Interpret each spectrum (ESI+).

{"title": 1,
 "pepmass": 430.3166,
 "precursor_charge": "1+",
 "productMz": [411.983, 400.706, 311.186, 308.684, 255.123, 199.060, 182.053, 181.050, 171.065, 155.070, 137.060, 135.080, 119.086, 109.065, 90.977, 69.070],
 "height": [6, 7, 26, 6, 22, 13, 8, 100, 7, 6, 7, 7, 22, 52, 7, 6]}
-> By mass alone: 171.065 C8H11O4+, 155.070 C8H11O3+, 135.080 C9H11O+, 119.086 C9H11+, 109.065 C7H9O+, 69.070 C5H9+. RT 6.4 min.

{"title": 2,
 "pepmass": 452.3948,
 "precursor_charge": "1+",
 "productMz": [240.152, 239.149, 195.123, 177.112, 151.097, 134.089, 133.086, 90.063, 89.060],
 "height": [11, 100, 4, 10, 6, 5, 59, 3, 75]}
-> [M+NH4]+ of C24H50O6; probably CCCCCCCCCCCCCCOCCOCCOCCOCCOCCO or a near isomer. Class: Organooxygen compounds. RT 6.4 min.
Ranked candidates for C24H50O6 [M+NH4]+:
- CCCCCCCCCCCCCCOCCOCCOCCOCCOCCO 75%
- not listed 25%
Peak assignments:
- 239.149 = C10H23O6+
- 151.097 = C6H15O4+

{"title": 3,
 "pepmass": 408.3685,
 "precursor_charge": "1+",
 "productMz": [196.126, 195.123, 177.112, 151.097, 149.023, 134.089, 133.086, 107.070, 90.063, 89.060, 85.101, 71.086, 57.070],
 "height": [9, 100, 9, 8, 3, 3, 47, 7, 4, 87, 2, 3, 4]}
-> [M+NH4]+ of C22H46O5; a weak lead is 2-[2-[2-(2-tetradecoxyethoxy)ethoxy]ethoxy]ethanol, CCCCCCCCCCCCCCOCCOCCOCCOCCO or something close to it. Class: Organooxygen compounds. RT 6.4 min.
Ranked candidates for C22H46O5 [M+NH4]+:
- 2-[2-[2-(2-tetradecoxyethoxy)ethoxy]ethoxy]ethanol, CCCCCCCCCCCCCCOCCOCCOCCOCCO 64%
- not listed 36%
Peak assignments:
- 195.123 = C8H19O5+
- 151.097 = C6H15O4+
- 107.070 = C4H11O3+

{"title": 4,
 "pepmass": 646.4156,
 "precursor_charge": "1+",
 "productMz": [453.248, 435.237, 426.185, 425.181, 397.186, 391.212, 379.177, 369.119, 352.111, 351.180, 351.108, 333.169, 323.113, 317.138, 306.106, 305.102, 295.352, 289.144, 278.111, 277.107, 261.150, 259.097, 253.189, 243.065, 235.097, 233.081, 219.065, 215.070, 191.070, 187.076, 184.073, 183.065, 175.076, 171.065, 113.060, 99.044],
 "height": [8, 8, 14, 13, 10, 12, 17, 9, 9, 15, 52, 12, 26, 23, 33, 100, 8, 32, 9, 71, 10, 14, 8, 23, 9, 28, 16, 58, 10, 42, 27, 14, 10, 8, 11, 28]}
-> By mass alone: 113.060 C6H9O2+, 99.044 C5H7O2+. RT 6.4 min.

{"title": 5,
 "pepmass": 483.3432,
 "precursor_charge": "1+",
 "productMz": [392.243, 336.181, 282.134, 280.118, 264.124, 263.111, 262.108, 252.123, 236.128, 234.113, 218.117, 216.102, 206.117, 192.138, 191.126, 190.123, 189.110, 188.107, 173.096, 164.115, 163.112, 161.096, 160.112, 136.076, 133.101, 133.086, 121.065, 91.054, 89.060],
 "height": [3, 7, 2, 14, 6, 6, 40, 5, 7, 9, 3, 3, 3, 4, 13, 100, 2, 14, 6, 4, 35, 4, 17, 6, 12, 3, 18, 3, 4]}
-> Ranked ion formulas (unconfirmed): C26H47N2O6+ (83% of fragment height). If right, neutral C26H43NO6, [M+NH4]+. Assuming C26H47N2O6+: peaks explained: 264.124 C14H18NO4+, 262.108 C14H16NO4+, 252.123 C13H18NO4+, 236.128 C13H18NO3+, 234.113 C13H16NO3+, 192.138 C12H18NO+, 190.123 C12H16NO+, 188.107 C12H14NO+, 173.096 C12H13O+, 163.112 C11H15O+, 160.112 C11H14N+, 136.076 C8H10NO+, 133.101 C10H13+, 121.065 C8H9O+. RT 6.4 min.

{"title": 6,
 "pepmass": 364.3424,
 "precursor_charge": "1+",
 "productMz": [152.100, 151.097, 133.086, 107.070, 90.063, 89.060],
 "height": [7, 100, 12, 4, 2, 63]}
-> [M+NH4]+ of C20H42O4; a weak lead is 2-[2-(2-tetradecoxyethoxy)ethoxy]ethanol, CCCCCCCCCCCCCCOCCOCCOCCO or something close to it. Class: Organooxygen compounds. RT 6.4 min.
Ranked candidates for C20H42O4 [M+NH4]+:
- 2-[2-(2-tetradecoxyethoxy)ethoxy]ethanol, CCCCCCCCCCCCCCOCCOCCOCCO 52%
- 2-[2-(2-tetradecan-2-yloxyethoxy)ethoxy]ethanol, CCCCCCCCCCCCC(C)OCCOCCOCCO 5%
- not listed 43%
Peak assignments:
- 151.097 = C6H15O4+

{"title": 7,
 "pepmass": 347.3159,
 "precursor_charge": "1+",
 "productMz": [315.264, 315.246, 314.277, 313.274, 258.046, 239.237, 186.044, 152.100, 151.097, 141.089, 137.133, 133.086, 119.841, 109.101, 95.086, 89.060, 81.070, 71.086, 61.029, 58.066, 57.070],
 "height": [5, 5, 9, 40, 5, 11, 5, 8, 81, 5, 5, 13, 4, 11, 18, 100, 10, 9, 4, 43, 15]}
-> [M+H]+ of C20H42O4; a weak lead is 2-[2-(2-tetradecoxyethoxy)ethoxy]ethanol, CCCCCCCCCCCCCCOCCOCCOCCO or something close to it. Class: Organooxygen compounds. RT 6.4 min.
Ranked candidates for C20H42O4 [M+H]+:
- 2-[2-(2-tetradecoxyethoxy)ethoxy]ethanol, CCCCCCCCCCCCCCOCCOCCOCCO 62%
- not listed 38%
Peak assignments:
- 313.274 = C19H37O3+ (loss of CH6O)
- 151.097 = C6H15O4+ (loss of C14H28)
- 137.133 = C10H17+
- 109.101 = C8H13+
- 95.086 = C7H11+
- 81.070 = C6H9+
- 71.086 = C5H11+
- 61.029 = C2H5O2+
- 57.070 = C4H9+

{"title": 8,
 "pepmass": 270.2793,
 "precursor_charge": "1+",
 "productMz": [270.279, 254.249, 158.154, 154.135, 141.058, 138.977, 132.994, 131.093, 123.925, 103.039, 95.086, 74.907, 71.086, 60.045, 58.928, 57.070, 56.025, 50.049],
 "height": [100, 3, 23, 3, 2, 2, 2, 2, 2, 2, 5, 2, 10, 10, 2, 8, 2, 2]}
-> Likely formula C17H35NO ([M+H]+, ion C17H36NO+). RT 6.4 min.
Peak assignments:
- 270.279 = C17H36NO+ (precursor)
- 254.249 = C16H32NO+ (loss of CH4)
- 158.154 = C9H20NO+ (loss of C8H16)
- 95.086 = C7H11+ (loss of C10H25NO)
- 71.086 = C5H11+ (loss of C12H25NO)
- 60.045 = C2H6NO+
- 57.070 = C4H9+

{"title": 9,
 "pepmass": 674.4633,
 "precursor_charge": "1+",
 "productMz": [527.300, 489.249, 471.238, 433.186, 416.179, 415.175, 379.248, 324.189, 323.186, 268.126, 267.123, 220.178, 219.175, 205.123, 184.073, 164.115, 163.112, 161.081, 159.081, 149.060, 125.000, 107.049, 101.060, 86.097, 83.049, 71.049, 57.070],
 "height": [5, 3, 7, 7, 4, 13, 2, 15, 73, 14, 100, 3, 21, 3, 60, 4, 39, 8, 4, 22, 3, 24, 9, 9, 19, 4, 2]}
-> By mass alone: 163.112 C11H15O+, 161.081 C7H13O4+, 107.049 C7H7O+, 101.060 C5H9O2+, 86.097 C5H12N+, 83.049 C5H7O+. RT 6.4 min.

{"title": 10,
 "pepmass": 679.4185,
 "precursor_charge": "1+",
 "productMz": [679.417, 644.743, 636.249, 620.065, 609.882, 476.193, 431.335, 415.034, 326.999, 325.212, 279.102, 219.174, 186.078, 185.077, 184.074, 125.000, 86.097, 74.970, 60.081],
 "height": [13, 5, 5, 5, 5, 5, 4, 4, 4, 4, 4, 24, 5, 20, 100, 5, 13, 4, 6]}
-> By mass alone: 86.097 C5H12N+, 60.081 C3H10N+. RT 6.4 min.

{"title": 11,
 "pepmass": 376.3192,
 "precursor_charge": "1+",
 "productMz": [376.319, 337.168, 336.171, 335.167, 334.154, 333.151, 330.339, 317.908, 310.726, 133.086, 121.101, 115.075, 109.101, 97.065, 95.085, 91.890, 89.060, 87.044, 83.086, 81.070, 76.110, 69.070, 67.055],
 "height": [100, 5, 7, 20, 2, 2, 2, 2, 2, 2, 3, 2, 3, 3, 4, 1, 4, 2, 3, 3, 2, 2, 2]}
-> Ion formula C22H43NNaO2+; adduct and structure open. Another ion of the same compound would help confirm this. RT 6.5 min.

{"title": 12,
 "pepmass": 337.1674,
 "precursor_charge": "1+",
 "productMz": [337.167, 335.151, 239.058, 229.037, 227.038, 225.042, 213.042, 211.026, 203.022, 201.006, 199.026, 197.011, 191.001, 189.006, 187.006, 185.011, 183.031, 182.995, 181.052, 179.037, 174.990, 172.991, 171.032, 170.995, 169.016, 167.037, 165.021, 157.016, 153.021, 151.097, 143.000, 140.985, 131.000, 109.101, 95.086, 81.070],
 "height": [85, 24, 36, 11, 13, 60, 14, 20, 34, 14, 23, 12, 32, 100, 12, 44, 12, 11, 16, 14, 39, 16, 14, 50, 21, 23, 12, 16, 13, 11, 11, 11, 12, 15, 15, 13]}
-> Likely metal adduct ion. RT 6.5 min.

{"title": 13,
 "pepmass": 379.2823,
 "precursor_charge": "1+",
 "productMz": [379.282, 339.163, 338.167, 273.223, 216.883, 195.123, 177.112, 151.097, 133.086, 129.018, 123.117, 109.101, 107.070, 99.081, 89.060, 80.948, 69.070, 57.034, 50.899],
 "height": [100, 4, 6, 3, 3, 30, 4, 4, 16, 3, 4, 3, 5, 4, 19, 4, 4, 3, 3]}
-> Likely formula C21H40O4 ([M+Na]+, ion C21H40NaO4+). RT 6.5 min.
Peak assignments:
- 379.282 = C21H40NaO4+ (precursor)
- 151.097 = C6H15O4+
- 123.117 = C9H15+
- 109.101 = C8H13+
- 107.070 = C4H11O3+
- 99.081 = C6H11O+
- 69.070 = C5H9+
- 57.034 = C3H5O+

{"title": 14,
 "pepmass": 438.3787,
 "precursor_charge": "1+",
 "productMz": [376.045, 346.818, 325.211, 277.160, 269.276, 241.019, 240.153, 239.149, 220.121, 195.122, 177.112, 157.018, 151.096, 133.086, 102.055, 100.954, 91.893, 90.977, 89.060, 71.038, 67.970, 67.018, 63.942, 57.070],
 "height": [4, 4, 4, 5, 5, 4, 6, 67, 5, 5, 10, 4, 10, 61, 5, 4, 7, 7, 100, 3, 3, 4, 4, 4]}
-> Likely formula C23H48O6 ([M+NH4]+, ion C23H52NO6+). RT 6.5 min.
Ranked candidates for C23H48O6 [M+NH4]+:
- 2-[2-[2-[2-(2-tridecoxyethoxy)ethoxy]ethoxy]ethoxy]ethanol, CCCCCCCCCCCCCOCCOCCOCCOCCOCCO 13%
- CCCCCCCCCCCC(C)OCCOCCOCCOCCOCCO (in silico) 8%
- CCCCCCCC(CCCCC)OCCOCCOCCOCCOCCO 3%
- not listed 76%
Peak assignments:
- 239.149 = C10H23O6+ (loss of C13H29N)
- 195.122 = C8H19O5+
- 151.096 = C6H15O4+
- 57.070 = C4H9+

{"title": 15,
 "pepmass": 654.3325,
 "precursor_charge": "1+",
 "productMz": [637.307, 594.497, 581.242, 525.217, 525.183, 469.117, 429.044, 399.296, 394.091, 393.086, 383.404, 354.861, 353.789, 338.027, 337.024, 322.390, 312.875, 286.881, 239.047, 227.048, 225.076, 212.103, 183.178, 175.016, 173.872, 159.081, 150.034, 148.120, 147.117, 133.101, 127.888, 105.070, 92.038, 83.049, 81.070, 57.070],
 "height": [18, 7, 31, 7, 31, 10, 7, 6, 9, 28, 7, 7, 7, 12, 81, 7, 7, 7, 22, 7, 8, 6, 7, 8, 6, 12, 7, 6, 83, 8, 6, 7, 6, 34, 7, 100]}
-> Best ion formula, uncertain: C33H54NO8P2+. RT 6.5 min.
Ranked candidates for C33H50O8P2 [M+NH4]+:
- CC(C)(C)c1ccc(OP2(=O)OCC3(CO2)COP(=O)(Oc2ccc(C(C)(C)C)cc2C(C)(C)C)OC3)c(C(C)(C)C)c1 51%
- not listed 49%
Peak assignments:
- 637.307 = C33H51O8P2+ (loss of NH3)
- 581.242 = C29H43O8P2+ (loss of C4H11N)
- 525.217 = C26H39O7P2+ (loss of C7H15NO)
- 469.117 = C21H27O8P2+ (loss of C12H27N)
- 393.086 = C15H23O8P2+
- 337.024 = C11H15O8P2+
- 239.047 = C11H12O4P+
- 227.048 = C10H12O4P+
- 225.076 = C11H13O5+
- 175.016 = C6H8O4P+
- 159.081 = C11H11O+
- 147.117 = C11H15+
- 133.101 = C10H13+
- 105.070 = C8H9+
- 83.049 = C5H7O+
- 81.070 = C6H9+
- 57.070 = C4H9+

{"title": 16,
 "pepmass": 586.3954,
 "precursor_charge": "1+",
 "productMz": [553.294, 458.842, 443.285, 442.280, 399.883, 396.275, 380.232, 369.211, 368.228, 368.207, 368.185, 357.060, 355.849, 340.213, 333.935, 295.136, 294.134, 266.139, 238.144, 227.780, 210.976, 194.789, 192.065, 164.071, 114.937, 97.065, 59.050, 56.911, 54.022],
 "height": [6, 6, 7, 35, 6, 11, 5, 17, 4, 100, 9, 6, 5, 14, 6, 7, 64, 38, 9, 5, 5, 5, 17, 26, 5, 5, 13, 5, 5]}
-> Ranked ion formulas (unconfirmed): C31H56NO9+ (70% of fragment height). Assuming C31H56NO9+: fragment formulas: 442.280 C23H40NO7+, 396.275 C22H38NO5+, 368.207 C19H30NO6+, 340.213 C18H30NO5+, 294.134 C15H20NO5+, 266.139 C14H20NO4+, 238.144 C13H20NO3+, 192.065 C10H10NO3+, 164.071 C9H10NO2+, 97.065 C6H9O+, 59.050 C3H7O+. RT 6.6 min.

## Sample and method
Species: Homo sapiens
MS platform: Q Exactive
Material: human milk
Tags: Human milk, Breastmilk
Accession: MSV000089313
